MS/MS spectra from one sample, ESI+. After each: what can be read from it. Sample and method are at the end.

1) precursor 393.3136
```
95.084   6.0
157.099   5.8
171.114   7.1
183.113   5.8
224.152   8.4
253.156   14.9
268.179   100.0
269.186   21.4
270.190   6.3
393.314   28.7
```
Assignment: Best ion formula, uncertain: C28H41O+. A better scan would help confirm this. Much of the strong signal is not assigned to this ion. Eluted at 540 s.

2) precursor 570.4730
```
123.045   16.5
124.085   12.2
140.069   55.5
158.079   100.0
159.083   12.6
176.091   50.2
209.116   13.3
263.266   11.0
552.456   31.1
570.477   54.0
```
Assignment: No formula scored well. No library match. Eluted at 540 s.

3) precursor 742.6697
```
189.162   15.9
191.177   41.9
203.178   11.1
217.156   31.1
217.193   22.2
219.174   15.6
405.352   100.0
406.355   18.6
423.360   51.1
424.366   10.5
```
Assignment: Composition C48H88NO4+; not identified further. A better scan would help confirm this. Eluted at 545 s.

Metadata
Species: Atta texana
MS platform: maXis
Sample metadata: setting: fungus garden layer D; extract: dichloromethane-methanol (2:1); method: C18 reversed phase LC, maXis Q-TOF, ESI positive; material: fungus garden
Title: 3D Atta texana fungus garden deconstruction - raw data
Tags: Atta texana, Fungus-growing Atta texana
